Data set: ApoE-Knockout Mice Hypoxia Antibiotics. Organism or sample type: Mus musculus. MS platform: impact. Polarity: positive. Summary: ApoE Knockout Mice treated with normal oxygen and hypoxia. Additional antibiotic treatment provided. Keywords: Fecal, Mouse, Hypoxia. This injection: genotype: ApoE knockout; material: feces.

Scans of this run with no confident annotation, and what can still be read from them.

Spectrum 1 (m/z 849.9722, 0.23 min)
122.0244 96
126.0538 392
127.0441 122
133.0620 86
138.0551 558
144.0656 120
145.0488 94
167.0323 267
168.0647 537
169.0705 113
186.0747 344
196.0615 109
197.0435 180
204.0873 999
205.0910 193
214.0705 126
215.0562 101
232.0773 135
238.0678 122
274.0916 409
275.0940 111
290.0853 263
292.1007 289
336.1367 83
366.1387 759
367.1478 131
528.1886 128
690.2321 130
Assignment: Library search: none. No confident formula. Low-mass fragments fit 144.0656 C6H10NO3+, 138.0551 C7H8NO2+.

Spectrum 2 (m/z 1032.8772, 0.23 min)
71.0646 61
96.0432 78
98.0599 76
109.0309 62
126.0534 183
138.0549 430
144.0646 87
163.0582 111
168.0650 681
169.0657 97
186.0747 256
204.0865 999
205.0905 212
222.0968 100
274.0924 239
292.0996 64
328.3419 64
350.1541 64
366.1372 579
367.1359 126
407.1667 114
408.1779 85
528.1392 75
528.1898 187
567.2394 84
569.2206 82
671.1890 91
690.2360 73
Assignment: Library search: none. No confident formula. Low-mass fragments fit 168.0650 C8H10NO3+, 144.0646 C6H10NO3+, 138.0549 C7H8NO2+, 98.0599 C5H8NO+.

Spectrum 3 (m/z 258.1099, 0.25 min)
84.0463 206
84.0777 69
86.0318 49
86.0975 159
98.9842 220 H4O4P+
102.0472 52
104.1070 480 C5H14NO+
105.0975 60
105.1112 45
105.9485 43
106.0531 51
110.0579 43
111.0905 55
116.9981 52
124.9993 999 C2H6O4P+
129.1042 48
130.0485 49 C5H8NO3+
130.0881 114
131.0643 45
137.0005 55
140.0450 49
143.0082 139
151.0266 45
168.0386 57
177.1048 57
184.0722 700 C5H15NO4P+
185.0734 66
212.0965 51
Assignment: Composition C8H21NO6P+; not identified further. Class: Glycerophospholipids. A better scan would help confirm this.

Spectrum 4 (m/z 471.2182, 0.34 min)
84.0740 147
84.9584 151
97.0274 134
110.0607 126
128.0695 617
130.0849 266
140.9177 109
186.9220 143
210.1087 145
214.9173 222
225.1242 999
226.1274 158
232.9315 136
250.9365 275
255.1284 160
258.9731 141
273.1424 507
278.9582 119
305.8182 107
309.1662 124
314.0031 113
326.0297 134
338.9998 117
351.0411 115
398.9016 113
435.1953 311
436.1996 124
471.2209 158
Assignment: Tentative composition C18H35N2O12+.

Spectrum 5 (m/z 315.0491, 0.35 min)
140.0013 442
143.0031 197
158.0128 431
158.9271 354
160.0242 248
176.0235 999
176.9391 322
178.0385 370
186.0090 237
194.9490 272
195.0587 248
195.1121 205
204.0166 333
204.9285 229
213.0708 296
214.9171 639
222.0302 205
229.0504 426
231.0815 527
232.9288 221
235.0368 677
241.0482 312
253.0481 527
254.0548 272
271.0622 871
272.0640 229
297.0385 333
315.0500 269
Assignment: Composition C16H11O7+; not identified further. A better scan would help confirm this. Some main peaks are unassigned, so the spectrum may be mixed.

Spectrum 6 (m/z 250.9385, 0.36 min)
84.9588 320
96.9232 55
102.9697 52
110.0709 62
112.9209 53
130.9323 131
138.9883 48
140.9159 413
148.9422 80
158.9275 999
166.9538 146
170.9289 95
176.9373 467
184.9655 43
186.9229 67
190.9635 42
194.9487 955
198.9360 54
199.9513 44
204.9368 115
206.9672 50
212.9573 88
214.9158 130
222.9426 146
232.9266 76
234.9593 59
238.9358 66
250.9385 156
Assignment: Reads as inorganic or metal-containing ion.

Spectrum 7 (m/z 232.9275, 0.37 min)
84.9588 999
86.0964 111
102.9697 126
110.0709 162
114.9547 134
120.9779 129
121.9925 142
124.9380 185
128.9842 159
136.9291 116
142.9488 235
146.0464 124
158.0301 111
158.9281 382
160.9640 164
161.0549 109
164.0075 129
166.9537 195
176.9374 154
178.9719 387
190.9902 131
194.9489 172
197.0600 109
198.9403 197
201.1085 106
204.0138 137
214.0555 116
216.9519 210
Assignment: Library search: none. No confident formula. Losses from the precursor: H2S to 198.9403.

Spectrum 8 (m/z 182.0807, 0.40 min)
78.0401 85
84.9586 195
85.0132 80
88.0212 155
91.0529 999 C7H7+ benzyl/tropylium
92.0621 125 C7H8+•
93.0726 83
94.0443 93
95.0490 622 C6H7O+
96.0498 121
98.9752 123
103.0543 199 C8H7+
107.0487 459 C7H7O+ hydroxybenzyl
108.0814 85
108.9580 89
109.0572 138
118.0648 110 C8H8N+
119.0472 703
123.0428 453 C7H7O2+
124.0459 78
136.0756 593 C8H10NO+ tyrosine immonium
137.0862 78
142.1025 85
147.0412 123
150.0051 78
150.9824 89
165.0546 97 C9H9O3+
167.0932 83
Assignment: Likely Tyrosine, NC(Cc1ccc(O)cc1)C(=O)O (C9H11NO3, [M+H]+). Class: Carboxylic acids and derivatives. A better scan would help confirm this.
Structure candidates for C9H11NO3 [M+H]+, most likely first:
Tyrosine, NC(Cc1ccc(O)cc1)C(=O)O: 0.83
not listed: 0.17

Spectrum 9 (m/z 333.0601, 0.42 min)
124.0059 84
139.9997 155
142.0180 90
158.0134 152
160.0284 134
167.9959 95
176.0233 363
178.0375 121
186.0065 143
194.0338 107
204.0145 190
222.0280 265
223.0382 164
225.0527 169
229.0513 91
235.0391 546
241.0510 155
251.0335 170
253.0498 999 C15H9O4+
254.0509 153
261.0374 113 C13H9O6+
269.0422 195
271.0588 617 C15H11O5+
279.0295 84
287.0532 291 C15H11O6+
297.0362 329
315.0485 556 C16H11O7+
333.0577 150 C16H13O8+ (precursor)
Assignment: Tentative composition C16H13O8+. Another ion of the same compound would help confirm this.

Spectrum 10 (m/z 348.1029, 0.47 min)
101.0246 101
102.0574 90
110.0687 86
126.0779 315
127.0824 95
128.0446 808 C4H6N3O2+
128.9858 150
137.0732 86
141.0155 121 C4H3N3O3+•
142.0170 99
154.0194 90
165.0056 176
168.9936 92
172.0713 999 C6H10N3O3+
173.1261 114
181.1066 115
196.9748 99
197.0934 123
198.0014 84
205.0161 198
212.0253 152
218.9869 88 C5H3N2O8+
222.9445 92
247.9232 88
250.9431 99
266.0786 86
271.9319 88
348.0999 145 C12H18N3O9+ (precursor)
Assignment: Tentatively Cc1ncc([N+](=O)[O-])n1CCOC1OC(C(=O)O)C(O)C(O)C1O or a related isomer (C12H17N3O9, [M+H]+).
Structure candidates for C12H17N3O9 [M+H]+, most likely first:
Cc1ncc([N+](=O)[O-])n1CCOC1OC(C(=O)O)C(O)C(O)C1O: 0.40
Cc1nc([N+](=O)[O-])cn1CCOC1OC(C(=O)O)C(O)C(O)C1O (in silico): 0.05
not listed: 0.55

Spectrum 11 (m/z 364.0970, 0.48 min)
84.0466 119
84.0831 94
85.0251 94
88.0231 111
113.0228 183 C5H5O3+
123.0538 599
126.0288 289 C4H4N3O2+
136.0641 156
144.0410 373
148.1282 104
155.9755 101
158.0112 106
175.0989 94
175.9959 99
178.0460 94 C4H8N3O5+
183.0774 121
188.0665 999 C6H10N3O4+
190.1199 284
204.0365 134 C6H8N2O6+•
216.9931 96 C2H5N2O10+
223.0694 106
250.8295 109
257.1034 114
257.8191 106
272.0618 109 C10H12N2O7+•
291.9444 99
339.1907 104
348.0448 99
Assignment: C12H18N3O10+; most likely C12H17N3O10 as [M+H]+. No structure assigned. Class: Organooxygen compounds. A better scan would help confirm this.
Structure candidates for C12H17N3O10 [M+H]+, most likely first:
O=C(O)C1OC(OCCn2c([N+](=O)[O-])cnc2CO)C(O)C(O)C1O: 0.39
O=C(O)C1OC(OCc2ncc([N+](=O)[O-])n2CCO)C(O)C(O)C1O (in silico): 0.06
not listed: 0.55

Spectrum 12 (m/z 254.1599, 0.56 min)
84.0429 82
97.0763 124 C5H9N2+
98.0600 293 C5H8NO+
100.0736 82
108.0421 101 C4H4N4+•
110.0709 78 C5H8N3+
112.0878 80
115.0888 85
125.0713 261 C6H9N2O+
129.0339 85
137.0437 167
137.0726 96
138.0505 119
138.0840 80
143.0275 80
146.9922 115
153.9873 92
154.0714 87 C5H8N5O+
154.9585 80
167.1173 497 C9H15N2O+
171.0201 80
173.0313 87
175.9934 115
181.9142 94
193.0338 85
194.1292 165
195.1126 999 C10H15N2O2+
196.1156 183
Assignment: C11H20N5O2+; most likely C11H19N5O2 as [M+H]+. No structure assigned. A better scan would help confirm this.
Structure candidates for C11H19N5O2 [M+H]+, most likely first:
Verpacamide A, NC(N)=NCCCC1NC(=O)C2CCCN2C1=O: 0.36
not listed: 0.64

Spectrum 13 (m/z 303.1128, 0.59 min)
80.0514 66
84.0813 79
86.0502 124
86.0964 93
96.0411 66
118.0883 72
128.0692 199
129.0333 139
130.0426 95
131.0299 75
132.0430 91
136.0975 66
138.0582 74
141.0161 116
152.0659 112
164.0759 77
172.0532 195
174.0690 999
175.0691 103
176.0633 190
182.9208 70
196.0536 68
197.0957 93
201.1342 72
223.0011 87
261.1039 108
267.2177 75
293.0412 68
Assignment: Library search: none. No confident formula. Losses from the precursor: C5H7NO3 to 174.0690. Low-mass fragments fit 86.0964 C5H12N+.

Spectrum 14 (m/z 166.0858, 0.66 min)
77.0398 46
91.0523 94
92.0567 34
93.0688 79 C7H9+
94.0667 25
102.0438 32
103.0531 999 C8H7+
104.0571 136
107.0483 62 C7H7O+
118.0643 27
119.0732 60
120.0797 810 C8H10N+
121.0843 119
Assignment: [M+H]+ of C9H11NO2; best candidate, uncertain: Phenylalanine, NC(Cc1ccccc1)C(=O)O.
Structure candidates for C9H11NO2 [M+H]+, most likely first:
Phenylalanine, NC(Cc1ccccc1)C(=O)O: 0.67
not listed: 0.33

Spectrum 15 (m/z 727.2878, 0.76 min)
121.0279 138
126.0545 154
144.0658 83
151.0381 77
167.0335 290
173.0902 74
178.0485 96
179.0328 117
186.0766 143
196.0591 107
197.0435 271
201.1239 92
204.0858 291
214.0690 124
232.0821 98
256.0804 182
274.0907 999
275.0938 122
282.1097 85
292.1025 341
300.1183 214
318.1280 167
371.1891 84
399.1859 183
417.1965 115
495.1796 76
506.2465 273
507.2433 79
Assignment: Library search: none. No confident formula. Low-mass fragments fit 126.0545 C6H8NO2+.

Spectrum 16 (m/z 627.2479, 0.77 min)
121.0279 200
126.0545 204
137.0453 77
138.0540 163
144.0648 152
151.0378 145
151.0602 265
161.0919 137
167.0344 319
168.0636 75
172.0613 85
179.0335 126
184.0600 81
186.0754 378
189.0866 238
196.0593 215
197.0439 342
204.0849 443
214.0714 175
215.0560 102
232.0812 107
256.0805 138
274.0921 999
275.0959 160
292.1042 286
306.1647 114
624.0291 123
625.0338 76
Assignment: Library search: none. No confident formula. Low-mass fragments fit 161.0919 C6H13N2O3+, 144.0648 C6H10NO3+, 137.0453 C5H5N4O+, 126.0545 C6H8NO2+.

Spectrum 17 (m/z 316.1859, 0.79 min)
84.0424 70
84.0667 87
97.0292 66
101.9926 66
102.0445 70
115.0486 68
116.0671 70
123.0450 66
124.0188 66
126.0563 87
128.0698 97 C6H10NO2+
142.0849 112 C7H12NO2+
153.0997 175
158.0766 116
160.0632 70
163.0601 74 C6H11O5+
171.1105 106
177.0914 68 C11H13O2+
180.0835 66
184.0241 70
189.1257 78
201.0014 76
215.1384 999 C10H19N2O3+
216.1384 139
217.0786 66
254.0092 72
268.1657 68 C13H22N3O3+
314.1937 76
Assignment: Tentative composition C14H26N3O5+.

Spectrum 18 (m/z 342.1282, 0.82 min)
79.0443 88
84.0448 159 C4H6NO+
85.0463 90
102.0554 112 C4H8NO2+
110.0709 188 C5H8N3+
116.0697 999 C5H10NO2+
117.0748 114
136.0364 185
139.0493 240 C6H7N2O2+
153.0643 108 C7H9N2O2+
155.0775 98
167.0789 96
171.0767 122 C7H11N2O3+
178.0944 86
181.0603 752 C8H9N2O3+
181.0971 324 C9H13N2O2+
182.0622 143
182.0939 124 C10H14O3+•
187.1075 108 C8H15N2O3+
195.0786 177 C12H9N3+•
196.0599 538 C9H10NO4+
199.0660 165
201.1219 206 C9H17N2O3+
209.0901 208
213.0876 88
215.1377 143
227.1071 151
231.0967 104 C9H15N2O5+
Assignment: Tentative composition C14H20N3O7+. A better scan would help confirm this.

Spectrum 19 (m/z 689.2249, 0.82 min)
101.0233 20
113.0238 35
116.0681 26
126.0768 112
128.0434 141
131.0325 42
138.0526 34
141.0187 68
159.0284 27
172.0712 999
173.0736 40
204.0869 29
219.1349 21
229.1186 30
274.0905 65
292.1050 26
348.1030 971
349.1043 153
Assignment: Tentative composition C25H41N2O20+. A better scan would help confirm this.
